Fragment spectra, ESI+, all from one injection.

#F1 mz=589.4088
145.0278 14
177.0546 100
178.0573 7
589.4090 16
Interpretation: Ion formula probably C35H57O7+. (p = 0.80). RT = 1611 s.
Fragment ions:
589.4090 = precursor
177.0546 = C10H9O3+
145.0278 = C9H5O2+

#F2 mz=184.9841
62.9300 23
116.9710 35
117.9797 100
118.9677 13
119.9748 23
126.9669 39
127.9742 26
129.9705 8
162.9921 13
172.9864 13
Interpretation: Likely inorganic or metal-containing ion. (p = 0.80). RT = 1625 s

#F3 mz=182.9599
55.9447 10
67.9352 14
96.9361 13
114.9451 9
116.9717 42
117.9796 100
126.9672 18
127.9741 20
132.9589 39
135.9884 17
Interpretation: Likely inorganic or metal-containing ion. A better scan would help confirm this. (p = 0.63). RT = 1632 s

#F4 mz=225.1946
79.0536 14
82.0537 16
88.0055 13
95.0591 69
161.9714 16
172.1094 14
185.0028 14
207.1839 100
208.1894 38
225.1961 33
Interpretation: The ion is C13H25N2O+. A better scan would help confirm this. RT = 1618 s

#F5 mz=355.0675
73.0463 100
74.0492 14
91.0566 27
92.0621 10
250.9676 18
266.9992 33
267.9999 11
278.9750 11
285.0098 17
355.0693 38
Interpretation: Likely siloxane background ion. (p = 0.95). RT = 1608 s

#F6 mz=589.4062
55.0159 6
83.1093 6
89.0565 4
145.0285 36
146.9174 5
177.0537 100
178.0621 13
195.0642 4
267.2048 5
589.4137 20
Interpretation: Ion formula probably C35H57O7+. A better scan would help confirm this. (p = 0.76). RT = 1624 s.
Fragment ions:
589.4137 = precursor
195.0642 = C10H11O4+
178.0621 = C10H10O3+•
177.0537 = C10H9O3+
145.0285 = C9H5O2+

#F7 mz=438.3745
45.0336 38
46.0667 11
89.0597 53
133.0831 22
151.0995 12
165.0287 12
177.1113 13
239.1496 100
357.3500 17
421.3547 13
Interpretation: Ion formula probably C23H52NO6+. A better scan would help confirm this. (p = 0.73). RT = 1618 s.
Structure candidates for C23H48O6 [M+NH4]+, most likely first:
2-[2-[2-[2-(2-tridecoxyethoxy)ethoxy]ethoxy]ethoxy]ethanol, CCCCCCCCCCCCCOCCOCCOCCOCCOCCO: 0.24
CCCCCCCCCC(CCC)OCCOCCOCCOCCOCCO: 0.04
not listed: 0.72
Fragment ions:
421.3547 = C23H49O6+ (NH3 lost)
239.1496 = C10H23O6+
151.0995 = C9H13NO+•
45.0336 = C2H5O+

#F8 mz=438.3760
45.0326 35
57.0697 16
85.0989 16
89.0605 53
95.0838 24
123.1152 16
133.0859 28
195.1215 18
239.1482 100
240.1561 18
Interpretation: Ion formula probably C23H52NO6+. (p = 0.65). RT = 1613 s.
Structure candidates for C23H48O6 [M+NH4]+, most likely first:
2-[2-[2-[2-(2-tridecoxyethoxy)ethoxy]ethoxy]ethoxy]ethanol, CCCCCCCCCCCCCOCCOCCOCCOCCOCCO: 0.38
CCCCCCCCCC(CCC)OCCOCCOCCOCCOCCO: 0.03
not listed: 0.59
Fragment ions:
239.1482 = C10H23O6+
195.1215 = C8H19O5+
57.0697 = C4H9+
45.0326 = C2H5O+

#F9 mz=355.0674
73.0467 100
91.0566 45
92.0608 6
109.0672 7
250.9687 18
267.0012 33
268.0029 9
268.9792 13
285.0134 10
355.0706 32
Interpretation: Likely siloxane background ion. (p = 0.95). RT = 1610 s

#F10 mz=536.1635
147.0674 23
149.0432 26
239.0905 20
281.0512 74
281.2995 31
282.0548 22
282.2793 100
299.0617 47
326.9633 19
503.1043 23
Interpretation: Unassigned. RT = 1612 s

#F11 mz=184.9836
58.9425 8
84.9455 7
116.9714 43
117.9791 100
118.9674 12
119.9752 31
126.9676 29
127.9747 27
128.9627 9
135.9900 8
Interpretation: Likely inorganic or metal-containing ion. (p = 0.80). RT = 1632 s

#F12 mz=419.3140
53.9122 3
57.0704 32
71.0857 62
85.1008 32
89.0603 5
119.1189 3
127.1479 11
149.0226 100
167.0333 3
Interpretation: Candidate ion formulas, none certain: C26H43O4+ (score 0.85, explains 72%). Under C26H43O4+: fragments: 149.0226 C8H5O3+, 127.1479 C9H19+, 85.1008 C6H13+, 71.0857 C5H11+, 57.0704 C4H9+. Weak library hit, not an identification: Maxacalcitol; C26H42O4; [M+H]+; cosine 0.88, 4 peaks. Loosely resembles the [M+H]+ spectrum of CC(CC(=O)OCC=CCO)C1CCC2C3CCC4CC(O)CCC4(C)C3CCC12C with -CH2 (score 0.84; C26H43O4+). RT = 1618 s

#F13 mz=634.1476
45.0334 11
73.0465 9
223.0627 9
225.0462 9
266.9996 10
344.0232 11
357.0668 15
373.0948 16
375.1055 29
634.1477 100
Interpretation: Small ions: 45.0334 C2H5O+. RT = 1608 s

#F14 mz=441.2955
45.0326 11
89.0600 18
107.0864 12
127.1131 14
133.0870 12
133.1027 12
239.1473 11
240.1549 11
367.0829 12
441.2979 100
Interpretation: Ion formula probably C28H41O4+. A better scan would help confirm this. RT = 1608 s

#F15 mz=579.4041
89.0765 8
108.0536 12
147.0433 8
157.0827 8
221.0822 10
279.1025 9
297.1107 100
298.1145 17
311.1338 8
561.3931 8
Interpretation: Ion formula probably C37H55O5+. (p = 0.57). RT = 1602 s.
Fragment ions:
561.3931 = C37H53O4+ (H2O lost)
297.1107 = C18H17O4+
279.1025 = C18H15O3+
221.0822 = C12H13O4+
147.0433 = C9H7O2+

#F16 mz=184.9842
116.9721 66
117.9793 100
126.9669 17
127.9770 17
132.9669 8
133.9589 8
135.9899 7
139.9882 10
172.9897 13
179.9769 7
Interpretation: Likely inorganic or metal-containing ion. (p = 0.80). RT = 1626 s

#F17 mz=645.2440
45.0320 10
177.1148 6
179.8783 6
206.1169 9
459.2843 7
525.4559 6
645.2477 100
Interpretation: Ion formula probably C36H38KN4O5+. Another ion of the same compound would help confirm this. (p = 0.61). RT = 1616 s.
Fragment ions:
645.2477 = precursor
206.1169 = C12H16NO2+

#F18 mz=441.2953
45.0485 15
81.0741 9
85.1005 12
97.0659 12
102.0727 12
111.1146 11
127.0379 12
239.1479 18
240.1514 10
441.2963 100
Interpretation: Ion formula probably C26H42NaO4+. A better scan would help confirm this. RT = 1623 s

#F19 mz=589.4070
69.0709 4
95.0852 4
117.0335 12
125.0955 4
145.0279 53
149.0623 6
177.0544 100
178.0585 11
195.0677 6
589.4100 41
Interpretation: Ion formula probably C35H57O7+. (p = 0.80). RT = 1611 s.
Fragment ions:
589.4100 = precursor
177.0544 = C10H9O3+
145.0279 = C9H5O2+
117.0335 = C8H5O+

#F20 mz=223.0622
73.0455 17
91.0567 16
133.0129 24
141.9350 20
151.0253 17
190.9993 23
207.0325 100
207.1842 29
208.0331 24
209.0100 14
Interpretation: Unknown. RT = 1607 s

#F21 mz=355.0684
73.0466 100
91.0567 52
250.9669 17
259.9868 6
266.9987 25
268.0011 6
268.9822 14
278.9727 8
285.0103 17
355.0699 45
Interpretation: Likely siloxane background ion. (p = 0.95). RT = 1609 s

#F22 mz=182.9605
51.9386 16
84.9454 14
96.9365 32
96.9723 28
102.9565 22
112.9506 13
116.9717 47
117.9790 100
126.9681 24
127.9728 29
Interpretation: Likely inorganic or metal-containing ion. A better scan would help confirm this. (p = 0.72). RT = 1631 s

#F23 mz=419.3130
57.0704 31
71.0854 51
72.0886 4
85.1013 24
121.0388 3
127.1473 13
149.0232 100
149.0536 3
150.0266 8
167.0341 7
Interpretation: Candidate ion formulas, none certain: C26H43O4+ (score 0.79, explains 68%). Under C26H43O4+: peaks explained: 167.0341 C8H7O4+, 149.0232 C8H5O3+, 127.1473 C9H19+, 85.1013 C6H13+, 71.0854 C5H11+, 57.0704 C4H9+. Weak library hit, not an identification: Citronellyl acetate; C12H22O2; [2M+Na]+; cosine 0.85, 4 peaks. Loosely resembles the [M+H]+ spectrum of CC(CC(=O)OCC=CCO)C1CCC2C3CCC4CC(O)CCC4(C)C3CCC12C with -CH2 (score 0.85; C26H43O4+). RT = 1619 s

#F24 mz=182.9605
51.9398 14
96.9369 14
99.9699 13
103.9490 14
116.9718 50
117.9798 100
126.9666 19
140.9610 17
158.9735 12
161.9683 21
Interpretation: Likely inorganic or metal-containing ion. A better scan would help confirm this. (p = 0.77). RT = 1633 s

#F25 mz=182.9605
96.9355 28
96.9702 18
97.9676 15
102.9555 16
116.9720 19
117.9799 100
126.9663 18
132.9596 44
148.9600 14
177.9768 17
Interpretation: Likely inorganic or metal-containing ion. A better scan would help confirm this. (p = 0.73). RT = 1627 s

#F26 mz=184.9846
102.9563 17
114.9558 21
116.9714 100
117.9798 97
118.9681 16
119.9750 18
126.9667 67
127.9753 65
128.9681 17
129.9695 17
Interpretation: Likely inorganic or metal-containing ion. (p = 0.80). RT = 1629 s

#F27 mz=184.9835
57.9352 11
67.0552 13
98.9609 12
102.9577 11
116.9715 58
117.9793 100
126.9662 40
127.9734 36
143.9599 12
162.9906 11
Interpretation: Likely inorganic or metal-containing ion. (p = 0.80). RT = 1625 s

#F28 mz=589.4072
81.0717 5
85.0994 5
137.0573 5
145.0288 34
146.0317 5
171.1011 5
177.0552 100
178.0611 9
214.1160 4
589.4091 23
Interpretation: Ion formula probably C35H57O7+. A better scan would help confirm this. (p = 0.77). RT = 1623 s.
Fragment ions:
589.4091 = precursor
177.0552 = C10H9O3+
171.1011 = C9H15O3+
145.0288 = C9H5O2+

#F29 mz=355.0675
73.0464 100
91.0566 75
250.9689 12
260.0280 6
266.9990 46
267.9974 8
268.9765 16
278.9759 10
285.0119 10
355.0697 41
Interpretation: Likely siloxane background ion. (p = 0.95). RT = 1610 s

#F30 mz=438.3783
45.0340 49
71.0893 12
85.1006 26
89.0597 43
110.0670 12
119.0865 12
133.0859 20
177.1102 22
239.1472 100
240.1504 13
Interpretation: C23H52NO6+; most likely C23H48O6 as [M+NH4]+. No structure assigned. (p = 0.75). RT = 1620 s.
Structure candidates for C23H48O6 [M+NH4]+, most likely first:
2-[2-[2-[2-(2-tridecoxyethoxy)ethoxy]ethoxy]ethoxy]ethanol, CCCCCCCCCCCCCOCCOCCOCCOCCOCCO: 0.38
CCCCCCCCCC(CCC)OCCOCCOCCOCCOCCO: 0.07
CCCCCCCCC(CCCC)OCCOCCOCCOCCOCCO: 0.03
not listed: 0.52
Fragment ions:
239.1472 = C10H23O6+
119.0865 = C9H11+
85.1006 = C6H13+
45.0340 = C2H5O+

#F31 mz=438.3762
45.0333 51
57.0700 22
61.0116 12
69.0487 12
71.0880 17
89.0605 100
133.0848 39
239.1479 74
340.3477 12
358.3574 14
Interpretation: Ion formula probably C23H52NO6+. (p = 0.61). RT = 1621 s.
Structure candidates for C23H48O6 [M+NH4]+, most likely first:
2-[2-[2-[2-(2-tridecoxyethoxy)ethoxy]ethoxy]ethoxy]ethanol, CCCCCCCCCCCCCOCCOCCOCCOCCOCCO: 0.38
not listed: 0.62
Fragment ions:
239.1479 = C10H23O6+
57.0700 = C4H9+
45.0333 = C2H5O+

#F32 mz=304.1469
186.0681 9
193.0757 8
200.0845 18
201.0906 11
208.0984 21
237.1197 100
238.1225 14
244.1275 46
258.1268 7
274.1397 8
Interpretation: Candidate ion formulas, none certain: C16H22N3OS+ (score 0.59, explains 68%). The first would be C16H21N3OS as [M+H]+. Under C16H22N3OS+: peaks explained: 200.0845 C8H14N3OS+, 193.0757 C13H9N2+. RT = 1616 s

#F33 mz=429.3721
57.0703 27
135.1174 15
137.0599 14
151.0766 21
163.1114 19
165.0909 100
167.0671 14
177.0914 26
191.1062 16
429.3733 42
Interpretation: Ion formula probably C29H49O2+. (p = 0.82). RT = 1602 s.
Structure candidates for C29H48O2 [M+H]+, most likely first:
CC(C)=CCCC(C)CCCC(C)CCCC1(C)CCc2c(C)c(O)c(C)c(C)c2O1: 0.36
not listed: 0.64
Fragment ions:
429.3733 = precursor
191.1062 = C12H15O2+
177.0914 = C11H13O2+
165.0909 = C10H13O2+
163.1114 = C11H15O+
151.0766 = C9H11O2+
137.0599 = C8H9O2+
135.1174 = C10H15+
57.0703 = C4H9+

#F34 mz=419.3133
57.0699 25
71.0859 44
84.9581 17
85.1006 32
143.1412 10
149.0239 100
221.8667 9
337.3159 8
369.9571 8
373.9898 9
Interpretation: Ion formula probably C26H43O4+. (p = 0.68). RT = 1632 s.
Structure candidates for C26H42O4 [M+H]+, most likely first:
Maxacalcitol, C=C1C(=CC=C2CCCC3(C)C2CCC3C(C)OCCC(C)(C)O)CC(O)CC1O: 0.35
not listed: 0.65
Fragment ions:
149.0239 = C8H5O3+
85.1006 = C6H13+
71.0859 = C5H11+
57.0699 = C4H9+

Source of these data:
Species: Nepenthes x ventrata
MS platform: Bruker Daltonics maXis series
Preparation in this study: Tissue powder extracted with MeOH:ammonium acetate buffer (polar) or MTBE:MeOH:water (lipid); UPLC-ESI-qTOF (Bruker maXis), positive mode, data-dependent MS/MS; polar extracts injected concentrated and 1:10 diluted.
Material: leaf blade
Method: diluted 1:10 injection, positive mode
Treatment: fed Drosophila melanogaster
Time: 72 h
Extract: polar (methanol buffer)
Title: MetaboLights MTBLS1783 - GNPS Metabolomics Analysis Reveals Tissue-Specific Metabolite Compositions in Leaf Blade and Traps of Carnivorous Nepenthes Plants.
